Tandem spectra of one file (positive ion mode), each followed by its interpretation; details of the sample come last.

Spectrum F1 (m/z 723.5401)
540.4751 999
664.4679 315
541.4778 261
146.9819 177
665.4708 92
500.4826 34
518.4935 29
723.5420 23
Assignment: A weak lead: SM 34:2;O2, C39H77N2O6P, [M+Na]+. RT = 982 s.
Peaks:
- m/z 146.9819 C2H5NaO4P+
- m/z 664.4679 C36H68NNaO6P+ loss of C3H9N
- m/z 723.5420 C39H77N2NaO6P+ (precursor)

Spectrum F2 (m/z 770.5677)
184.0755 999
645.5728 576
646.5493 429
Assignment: Tentative composition C43H81NO8P+. RT = 1093 s.
Peaks:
- m/z 184.0755 C12H10NO+

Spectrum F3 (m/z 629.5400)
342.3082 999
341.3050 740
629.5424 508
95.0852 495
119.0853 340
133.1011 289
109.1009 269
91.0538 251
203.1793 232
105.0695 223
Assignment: Tentative composition C41H71O4+. What was isolated is the M+2 isotope of that ion. RT = 1025 s

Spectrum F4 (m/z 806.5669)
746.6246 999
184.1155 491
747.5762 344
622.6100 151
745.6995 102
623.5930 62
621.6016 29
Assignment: Tentative composition C46H81NO8P+. Some main peaks are unassigned, so the spectrum may be mixed. RT = 1071 s

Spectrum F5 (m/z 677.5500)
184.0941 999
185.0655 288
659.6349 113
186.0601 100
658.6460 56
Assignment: Tentative composition C37H76N2O6P+. What was isolated is the M+2 isotope of that ion. RT = 959 s

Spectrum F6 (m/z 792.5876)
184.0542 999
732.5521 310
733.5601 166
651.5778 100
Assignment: Tentative composition C46H83NO7P+. A better scan would help confirm this. Some main peaks are unassigned, so the spectrum may be mixed. RT = 1171 s

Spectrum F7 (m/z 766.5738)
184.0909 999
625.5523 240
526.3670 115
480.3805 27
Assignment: Tentative composition C44H81NO7P+. Some main peaks are unassigned, so the spectrum may be mixed. RT = 1180 s

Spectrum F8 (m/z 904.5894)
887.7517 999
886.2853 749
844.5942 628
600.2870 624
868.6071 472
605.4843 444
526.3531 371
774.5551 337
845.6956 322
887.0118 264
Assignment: Tentative composition C47H87NO13P+. RT = 1021 s

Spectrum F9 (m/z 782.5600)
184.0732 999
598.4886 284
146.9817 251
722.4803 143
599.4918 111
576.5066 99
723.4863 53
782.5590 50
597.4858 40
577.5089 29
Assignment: Tentative composition C42H80NNaO8P+. What was isolated is the M+2 isotope of that ion. RT = 1149 s

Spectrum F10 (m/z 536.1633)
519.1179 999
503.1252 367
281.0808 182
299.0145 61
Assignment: Reads as siloxane background ion. A better scan would help confirm this. RT = 1130 s

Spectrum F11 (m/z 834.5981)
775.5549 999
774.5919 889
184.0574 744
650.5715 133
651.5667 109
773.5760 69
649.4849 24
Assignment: Tentative composition C48H85NO8P+. A better scan would help confirm this. RT = 1190 s

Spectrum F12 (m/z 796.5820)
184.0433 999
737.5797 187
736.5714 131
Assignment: Tentative composition C45H83NO8P+. A better scan would help confirm this. RT = 1184 s

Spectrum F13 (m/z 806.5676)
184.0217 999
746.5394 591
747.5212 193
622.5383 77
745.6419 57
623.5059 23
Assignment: Tentative composition C46H81NO8P+. A better scan would help confirm this. RT = 1118 s

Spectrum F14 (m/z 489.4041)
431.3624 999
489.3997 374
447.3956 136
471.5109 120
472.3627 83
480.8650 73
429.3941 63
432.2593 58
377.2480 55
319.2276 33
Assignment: Formula candidates: C30H53N2O3+ (score 0.28, explains 32%). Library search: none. RT = 958 s

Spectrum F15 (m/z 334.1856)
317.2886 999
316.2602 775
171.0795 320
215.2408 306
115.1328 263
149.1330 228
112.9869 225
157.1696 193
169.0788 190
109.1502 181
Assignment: Small ions: 157.1696 C9H21N2+. No confident formula. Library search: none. RT = 1002 s

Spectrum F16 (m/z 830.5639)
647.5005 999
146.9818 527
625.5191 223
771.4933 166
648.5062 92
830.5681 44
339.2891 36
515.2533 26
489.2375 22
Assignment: C46H82NNaO8P+; most likely C46H82NO8P as [M+Na]+. No structure assigned. Class: Glycerophospholipids. RT = 1135 s.
Peaks:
- m/z 146.9818 C2H5NaO4P+
- m/z 625.5191 C41H69O4+
- m/z 771.4933 C43H73NaO8P+ loss of C3H9N
- m/z 830.5681 C46H82NNaO8P+ (precursor)

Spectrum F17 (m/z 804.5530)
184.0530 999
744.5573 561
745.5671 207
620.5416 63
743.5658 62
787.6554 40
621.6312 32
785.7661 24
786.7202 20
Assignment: Tentative composition C44H80NNaO8P+. A better scan would help confirm this. RT = 1032 s

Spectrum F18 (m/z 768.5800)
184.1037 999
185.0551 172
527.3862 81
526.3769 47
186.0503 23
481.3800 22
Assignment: Tentative composition C44H81NO7P+. What was isolated is the M+2 isotope of that ion. RT = 1183 s

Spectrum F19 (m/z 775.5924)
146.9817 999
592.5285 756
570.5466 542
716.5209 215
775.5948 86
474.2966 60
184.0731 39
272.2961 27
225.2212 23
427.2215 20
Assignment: Tentative composition C42H84N2O8P+. A better scan would help confirm this. RT = 1167 s.
Peaks:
- m/z 474.2966 C24H45NO6P+
- m/z 570.5466 C35H72NO4+
- m/z 592.5285 C37H70NO4+ loss of C5H14NO4P
- m/z 716.5209 C39H75NO8P+ loss of C3H9N
- m/z 775.5948 C42H84N2O8P+ (precursor)

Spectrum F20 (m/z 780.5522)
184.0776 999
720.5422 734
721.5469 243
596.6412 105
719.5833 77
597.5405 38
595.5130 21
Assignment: Tentative composition C44H79NO8P+. Some main peaks are unassigned, so the spectrum may be mixed. RT = 1029 s

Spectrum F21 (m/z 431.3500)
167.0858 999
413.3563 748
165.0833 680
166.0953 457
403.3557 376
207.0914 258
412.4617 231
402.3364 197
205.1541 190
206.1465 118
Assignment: Mass differences fit CO to 403.3557. Small ions: 167.0858 C13H11+. No confident formula. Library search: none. RT = 965 s

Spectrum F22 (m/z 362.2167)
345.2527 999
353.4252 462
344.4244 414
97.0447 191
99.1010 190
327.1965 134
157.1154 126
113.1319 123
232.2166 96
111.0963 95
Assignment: Composition C17H32NO7+; not identified further. A better scan would help confirm this. RT = 978 s

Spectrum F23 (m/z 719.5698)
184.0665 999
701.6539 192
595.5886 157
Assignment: Tentative composition C39H80N2O7P+. A better scan would help confirm this. RT = 1054 s

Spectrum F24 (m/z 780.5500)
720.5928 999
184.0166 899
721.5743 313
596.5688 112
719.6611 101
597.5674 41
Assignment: Tentative composition C44H79NO8P+. A better scan would help confirm this. Some main peaks are unassigned, so the spectrum may be mixed. RT = 1063 s

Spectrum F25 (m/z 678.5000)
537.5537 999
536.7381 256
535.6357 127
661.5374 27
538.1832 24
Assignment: Reads as inorganic or metal-containing ion. RT = 1088 s

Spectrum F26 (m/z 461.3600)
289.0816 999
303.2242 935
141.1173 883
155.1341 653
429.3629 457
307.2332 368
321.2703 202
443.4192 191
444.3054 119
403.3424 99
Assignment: Tentative composition C29H49O4+. A better scan would help confirm this. Some main peaks are unassigned, so the spectrum may be mixed. RT = 994 s

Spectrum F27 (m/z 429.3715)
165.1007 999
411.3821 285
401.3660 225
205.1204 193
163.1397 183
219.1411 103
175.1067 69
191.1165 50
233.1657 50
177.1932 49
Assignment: Composition C29H49O2+; not identified further. A better scan would help confirm this. Some main peaks are unassigned, so the spectrum may be mixed. RT = 964 s

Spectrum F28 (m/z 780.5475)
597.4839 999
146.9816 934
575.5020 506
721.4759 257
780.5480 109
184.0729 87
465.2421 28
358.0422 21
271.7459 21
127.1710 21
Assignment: C42H80NNaO8P+; most likely C42H80NO8P as [M+Na]+. No structure assigned. Class: Glycerophospholipids. RT = 1149 s.
Peaks:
- m/z 146.9816 C2H5NaO4P+
- m/z 721.4759 C39H71NaO8P+ loss of C3H9N
- m/z 780.5480 C42H80NNaO8P+ (precursor)

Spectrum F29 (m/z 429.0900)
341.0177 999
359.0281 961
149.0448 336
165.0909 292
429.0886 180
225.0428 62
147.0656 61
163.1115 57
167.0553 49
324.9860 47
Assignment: Reads as siloxane background ion. RT = 987 s

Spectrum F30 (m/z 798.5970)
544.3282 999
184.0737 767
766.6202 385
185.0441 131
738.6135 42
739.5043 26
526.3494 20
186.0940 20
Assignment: Tentative composition C45H85NO8P+. RT = 1165 s

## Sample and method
Source: Homo sapiens
Acquired on: LTQ Velos ETD
Study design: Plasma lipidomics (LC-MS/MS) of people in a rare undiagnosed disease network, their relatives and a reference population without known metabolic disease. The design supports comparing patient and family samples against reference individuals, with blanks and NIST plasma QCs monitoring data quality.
Material: blood plasma
Clinical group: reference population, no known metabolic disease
Method: LC-MS/MS lipidomics positive mode
Title: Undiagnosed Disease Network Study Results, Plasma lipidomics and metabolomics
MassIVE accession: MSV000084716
